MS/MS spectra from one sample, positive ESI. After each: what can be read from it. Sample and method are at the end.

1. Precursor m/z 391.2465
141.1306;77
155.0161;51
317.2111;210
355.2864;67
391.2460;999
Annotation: Tentative composition C21H36NaO5+. Estimated probability 0.89. Eluted at 7.5 min.
Peak formulas, by exact mass: 317.2111 C20H29O3+ | 391.2460 C21H36NaO5+ (precursor)

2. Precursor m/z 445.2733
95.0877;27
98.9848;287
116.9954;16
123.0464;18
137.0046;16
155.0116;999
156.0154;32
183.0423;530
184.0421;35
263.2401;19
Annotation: Tentative composition C23H42O6P+. Another ion of the same compound would help confirm this. Estimated probability 0.74. Eluted at 7.5 min.
Peak formulas, by exact mass: 98.9848 H4O4P+ | 155.0116 C3H8O5P+ | 183.0423 C5H12O5P+

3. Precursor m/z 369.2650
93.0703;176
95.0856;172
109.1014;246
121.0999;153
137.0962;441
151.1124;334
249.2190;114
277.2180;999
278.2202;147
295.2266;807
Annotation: C21H37O5+; most likely C21H36O5 as [M+H]+. No structure assigned. Estimated probability 0.78. Eluted at 7.7 min.
Peak formulas, by exact mass: 93.0703 C7H9+ | 95.0856 C7H11+ | 109.1014 C8H13+ | 137.0962 C9H13O+ | 151.1124 C10H15O+ | 277.2180 C18H29O2+ | 295.2266 C18H31O3+

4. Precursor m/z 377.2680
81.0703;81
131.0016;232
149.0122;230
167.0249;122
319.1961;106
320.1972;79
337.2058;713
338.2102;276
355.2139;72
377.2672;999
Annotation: Tentative composition C21H38NaO4+. A better scan would help confirm this. Some main peaks are unassigned, so the spectrum may be mixed. Eluted at 8.1 min.

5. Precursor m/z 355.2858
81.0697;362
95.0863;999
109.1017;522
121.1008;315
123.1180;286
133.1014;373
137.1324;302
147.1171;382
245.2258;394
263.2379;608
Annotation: C21H39O4+; most likely C21H38O4 as [M+H]+. No structure assigned. Estimated probability 0.95. Eluted at 8.1 min.
Peak formulas, by exact mass: 81.0697 C6H9+ | 95.0863 C7H11+ | 109.1017 C8H13+ | 121.1008 C9H13+ | 123.1180 C9H15+ | 133.1014 C10H13+ | 137.1324 C10H17+ | 147.1171 C11H15+ | 263.2379 C18H31O+

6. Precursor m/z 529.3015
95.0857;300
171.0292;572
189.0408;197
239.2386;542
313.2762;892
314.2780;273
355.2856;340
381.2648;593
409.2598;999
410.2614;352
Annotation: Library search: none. No confident formula. By mass alone: 95.0857 C7H11+. Eluted at 8.3 min.

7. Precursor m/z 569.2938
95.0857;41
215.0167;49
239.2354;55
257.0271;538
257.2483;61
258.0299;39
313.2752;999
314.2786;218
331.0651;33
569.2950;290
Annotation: Tentative composition C27H46NaO11+. Estimated probability 0.54. Eluted at 8.4 min.
Peak formulas, by exact mass: 95.0857 C7H11+ | 215.0167 C6H8NaO7+ | 257.0271 C8H10NaO8+ | 257.2483 C16H33O2+ | 313.2752 C19H37O3+ | 569.2950 C27H46NaO11+ (precursor)
Ranked candidates for C27H46O11 [M+Na]+: 33% CCCCCCCCCCCCCCCC(=O)OCC(O)COC(=O)C(OC(C)=O)C(OC(C)=O)C(=O)O | 7% CCCCCCCCCCCCCCCC(=O)OCC(CO)OC(=O)C(OC(C)=O)C(OC(C)=O)C(=O)O | 60% not listed

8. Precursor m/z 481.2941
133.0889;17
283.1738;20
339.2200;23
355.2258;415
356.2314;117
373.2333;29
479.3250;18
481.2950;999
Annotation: C28H42NaO5+; most likely C28H42O5 as [M+Na]+. No structure assigned. A better scan would help confirm this. Estimated probability 0.78. Eluted at 8.5 min.
Peak formulas, by exact mass: 355.2258 C21H32NaO3+ | 481.2950 C28H42NaO5+ (precursor)
Ranked candidates for C28H42O5 [M+Na]+: 29% Chaxine B, CC(C)C(C)C=CC(C)C1CCC2C(=CC(=O)OC3(C)CCC(O)CC3=O)C(=O)CCC21C | 4% CC(C)C(C)C=CC(C)C1CCC2C(=CC(=O)OC3CCC(C)(O)C(=O)C3)C(=O)CCC21C | 67% not listed

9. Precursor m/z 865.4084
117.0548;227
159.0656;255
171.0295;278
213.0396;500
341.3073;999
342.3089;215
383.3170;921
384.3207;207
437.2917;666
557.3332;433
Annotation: Tentative composition C40H65O20+. Estimated probability 0.53. Eluted at 8.7 min.
Peak formulas, by exact mass: 117.0548 C5H9O3+ | 159.0656 C7H11O4+ | 171.0295 C7H7O5+ | 213.0396 C9H9O6+ | 341.3073 C21H41O3+ | 383.3170 C23H43O4+ | 437.2917 C25H41O6+ | 557.3332 C29H49O10+

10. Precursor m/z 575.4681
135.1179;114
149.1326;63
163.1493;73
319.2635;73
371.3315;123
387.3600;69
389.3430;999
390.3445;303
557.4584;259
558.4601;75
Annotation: Tentative composition C36H63O5+. Estimated probability 0.54. Eluted at 8.8 min.
Peak formulas, by exact mass: 135.1179 C10H15+ | 149.1326 C11H17+ | 163.1493 C12H19+ | 319.2635 C21H35O2+ | 371.3315 C26H43O+ | 389.3430 C26H45O2+ | 557.4584 C36H61O4+

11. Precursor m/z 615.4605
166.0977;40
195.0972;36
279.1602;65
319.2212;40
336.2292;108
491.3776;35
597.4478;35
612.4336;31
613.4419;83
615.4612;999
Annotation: Tentative composition C36H64NaO6+. Another ion of the same compound would help confirm this. Eluted at 8.8 min.

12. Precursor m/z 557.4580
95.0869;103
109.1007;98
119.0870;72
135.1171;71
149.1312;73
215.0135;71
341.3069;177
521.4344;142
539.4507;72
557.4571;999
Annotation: Ion formula C36H61O4+; adduct and structure open. Eluted at 8.8 min.

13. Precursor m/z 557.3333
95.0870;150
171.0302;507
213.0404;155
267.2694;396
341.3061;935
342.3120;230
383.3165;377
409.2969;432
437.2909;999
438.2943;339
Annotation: C29H49O10+; most likely C29H48O10 as [M+H]+. No structure assigned. Estimated probability 0.85. Eluted at 8.8 min.
Peak formulas, by exact mass: 171.0302 C7H7O5+ | 213.0404 C9H9O6+ | 267.2694 C18H35O+ | 341.3061 C21H41O3+ | 383.3165 C23H43O4+ | 409.2969 C24H41O5+ | 437.2909 C25H41O6+
Ranked candidates for C29H50O11 [M+H-H2O]+: 8% CCCCCCCCCCCCCCCCCC(=O)OCC(O)COC(=O)C(OC(C)=O)C(OC(C)=O)C(=O)O | 4% CCCCCCCCCCCCCCCCCC(=O)OCC(CO)OC(=O)C(OC(C)=O)C(OC(C)=O)C(=O)O | 88% not listed

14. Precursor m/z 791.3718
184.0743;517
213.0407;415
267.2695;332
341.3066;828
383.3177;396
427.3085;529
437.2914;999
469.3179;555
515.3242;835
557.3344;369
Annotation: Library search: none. No confident formula. Eluted at 9.1 min.

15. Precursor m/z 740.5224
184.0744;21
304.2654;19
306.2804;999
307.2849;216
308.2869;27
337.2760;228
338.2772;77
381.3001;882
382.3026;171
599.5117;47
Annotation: Tentatively LNAPE 18:2/N-18:2, CCCCCC=CCC=CCCCCCCCC(=O)NCCOP(=O)(O)OCC(O)COC(=O)CCCCCCCC=CCC=CCCCCC or a related isomer (C41H74NO8P, [M+H]+). Estimated probability 0.63. Eluted at 9.1 min.
Peak formulas, by exact mass: 306.2804 C20H36NO+ | 337.2760 C21H37O3+ | 381.3001 C23H41O4+
Ranked candidates for C41H74NO8P [M+H]+: 63% LNAPE 18:2/N-18:2, CCCCCC=CCC=CCCCCCCCC(=O)NCCOP(=O)(O)OCC(O)COC(=O)CCCCCCCC=CCC=CCCCCC | 37% not listed

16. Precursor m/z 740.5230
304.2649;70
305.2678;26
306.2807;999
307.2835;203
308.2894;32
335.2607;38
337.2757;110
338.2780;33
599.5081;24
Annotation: Likely LNAPE 18:2/N-18:2, CCCCCC=CCC=CCCCCCCCC(=O)NCCOP(=O)(O)OCC(O)COC(=O)CCCCCCCC=CCC=CCCCCC or a close isomer (C41H74NO8P, [M+H]+). Estimated probability 0.73. Eluted at 9.2 min.
Peak formulas, by exact mass: 304.2649 C20H34NO+ | 306.2807 C20H36NO+ | 337.2757 C21H37O3+
Ranked candidates for C41H74NO8P [M+H]+: 73% LNAPE 18:2/N-18:2, CCCCCC=CCC=CCCCCCCCC(=O)NCCOP(=O)(O)OCC(O)COC(=O)CCCCCCCC=CCC=CCCCCC | 27% not listed

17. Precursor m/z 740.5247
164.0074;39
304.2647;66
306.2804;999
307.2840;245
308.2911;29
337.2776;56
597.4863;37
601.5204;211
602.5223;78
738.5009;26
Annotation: Likely LNAPE 18:2/N-18:2, CCCCCC=CCC=CCCCCCCCC(=O)NCCOP(=O)(O)OCC(O)COC(=O)CCCCCCCC=CCC=CCCCCC or a close isomer (C41H74NO8P, [M+H]+). Estimated probability 0.77. Eluted at 9.4 min.
Peak formulas, by exact mass: 304.2647 C20H34NO+ | 306.2804 C20H36NO+ | 601.5204 C39H69O4+
Ranked candidates for C41H74NO8P [M+H]+: 77% LNAPE 18:2/N-18:2, CCCCCC=CCC=CCCCCCCCC(=O)NCCOP(=O)(O)OCC(O)COC(=O)CCCCCCCC=CCC=CCCCCC | 23% not listed

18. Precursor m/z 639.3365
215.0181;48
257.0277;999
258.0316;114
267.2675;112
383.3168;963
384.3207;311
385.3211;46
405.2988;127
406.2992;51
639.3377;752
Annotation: Tentatively CCCCCCCCCCCCCCCCCC(=O)OCC(COC(=O)C(OC(C)=O)C(OC(C)=O)C(=O)O)OC(C)=O or a related isomer (C31H52O12, [M+Na]+). Likely class: Carboxylic acids and derivatives. Estimated probability 0.63. Eluted at 9.4 min.
Peak formulas, by exact mass: 257.0277 C8H10NaO8+ | 383.3168 C23H43O4+ | 405.2988 C23H42NaO4+ | 639.3377 C31H52NaO12+ (precursor)
Ranked candidates for C31H52O12 [M+Na]+: 63% CCCCCCCCCCCCCCCCCC(=O)OCC(COC(=O)C(OC(C)=O)C(OC(C)=O)C(=O)O)OC(C)=O | 3% CCCCCCCCCCCCCCCCCC(=O)OCC(COC(C)=O)OC(=O)C(OC(C)=O)C(OC(C)=O)C(=O)O (in silico) | 34% not listed

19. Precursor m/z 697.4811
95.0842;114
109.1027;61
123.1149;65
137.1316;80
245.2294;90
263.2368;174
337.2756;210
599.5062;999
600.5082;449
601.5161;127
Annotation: C39H70O8P+; most likely C39H69O8P as [M+H]+. No structure assigned. A better scan would help confirm this. Estimated probability 0.85. Eluted at 9.6 min.
Peak formulas, by exact mass: 263.2368 C18H31O+ | 337.2756 C21H37O3+ | 599.5062 C39H67O4+

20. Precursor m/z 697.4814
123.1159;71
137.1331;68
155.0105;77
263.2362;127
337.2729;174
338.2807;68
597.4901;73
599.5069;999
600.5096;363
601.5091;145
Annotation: C39H70O8P+; most likely C39H69O8P as [M+H]+. No structure assigned. A better scan would help confirm this. Estimated probability 0.85. Eluted at 9.7 min.
Peak formulas, by exact mass: 137.1331 C10H17+ | 155.0105 C3H8O5P+ | 597.4901 C39H65O4+ | 599.5069 C39H67O4+

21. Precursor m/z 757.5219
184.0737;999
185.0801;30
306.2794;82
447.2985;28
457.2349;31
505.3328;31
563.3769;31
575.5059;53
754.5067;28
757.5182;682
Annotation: Tentative composition C41H75NO9P+. What was isolated is the M+1 isotope of that ion. Estimated probability 0.74. Eluted at 9.9 min.

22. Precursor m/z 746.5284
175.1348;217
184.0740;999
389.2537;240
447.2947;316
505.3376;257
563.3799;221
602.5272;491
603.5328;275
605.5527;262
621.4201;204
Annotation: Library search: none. No confident formula. Eluted at 9.9 min.

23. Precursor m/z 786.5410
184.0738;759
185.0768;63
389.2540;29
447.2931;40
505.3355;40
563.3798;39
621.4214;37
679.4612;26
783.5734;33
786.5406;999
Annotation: Tentative composition C44H78NNaO7P+. Another ion of the same compound would help confirm this. Estimated probability 0.74. Eluted at 10.1 min.

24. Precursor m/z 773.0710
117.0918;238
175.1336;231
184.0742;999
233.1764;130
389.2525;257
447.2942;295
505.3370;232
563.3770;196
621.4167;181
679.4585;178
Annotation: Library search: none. No confident formula. By mass alone: 117.0918 C6H13O2+. Eluted at 10.1 min.

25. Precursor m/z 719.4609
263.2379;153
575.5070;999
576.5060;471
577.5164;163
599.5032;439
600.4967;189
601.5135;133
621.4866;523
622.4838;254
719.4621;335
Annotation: Tentative composition C39H69NaO8P+. Estimated probability 0.64. Eluted at 10.2 min.
Peak formulas, by exact mass: 263.2379 C18H31O+ | 575.5070 C37H67O4+ | 599.5032 C37H68NaO4+ | 621.4866 C39H66NaO4+ | 719.4621 C39H69NaO8P+ (precursor)

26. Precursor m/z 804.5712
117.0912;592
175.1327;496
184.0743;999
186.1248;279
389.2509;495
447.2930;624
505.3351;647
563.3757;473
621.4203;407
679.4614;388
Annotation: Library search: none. No confident formula. By mass alone: 117.0912 C6H13O2+. Eluted at 10.3 min.

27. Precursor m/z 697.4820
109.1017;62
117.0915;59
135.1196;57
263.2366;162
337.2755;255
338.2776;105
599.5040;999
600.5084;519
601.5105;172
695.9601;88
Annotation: Tentatively the lipid PA 36:4 (C39H69O8P, [M+H]+). A better scan would help confirm this. Estimated probability 0.56. Eluted at 10.3 min.
Peak formulas, by exact mass: 109.1017 C8H13+ | 117.0915 C6H13O2+ | 263.2366 C18H31O+ | 337.2755 C21H37O3+ | 599.5040 C39H67O4+

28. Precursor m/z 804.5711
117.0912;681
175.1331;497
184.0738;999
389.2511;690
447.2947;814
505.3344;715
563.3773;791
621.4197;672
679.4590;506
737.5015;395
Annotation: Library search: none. No confident formula. By mass alone: 117.0912 C6H13O2+. Eluted at 10.3 min.

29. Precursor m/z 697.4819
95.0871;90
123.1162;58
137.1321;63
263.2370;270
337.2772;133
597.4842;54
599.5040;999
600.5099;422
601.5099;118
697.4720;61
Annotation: Tentatively the lipid PA 36:4 (C39H69O8P, [M+H]+). A better scan would help confirm this. Estimated probability 0.56. Eluted at 10.4 min.
Peak formulas, by exact mass: 137.1321 C10H17+ | 263.2370 C18H31O+ | 599.5040 C39H67O4+

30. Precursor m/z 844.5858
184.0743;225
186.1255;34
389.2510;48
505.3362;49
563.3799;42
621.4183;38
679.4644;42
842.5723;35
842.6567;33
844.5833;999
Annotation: Tentative composition C49H83NO8P+. A better scan would help confirm this. Estimated probability 0.71. Eluted at 10.4 min.
Peak formulas, by exact mass: 184.0743 C5H15NO4P+ | 844.5833 C49H83NO8P+ (precursor)

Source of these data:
Source given for the study: food metagenome
MS platform: maXis
Run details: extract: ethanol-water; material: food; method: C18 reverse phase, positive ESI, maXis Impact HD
Data set: GFOP - Food - Plate1-26;28
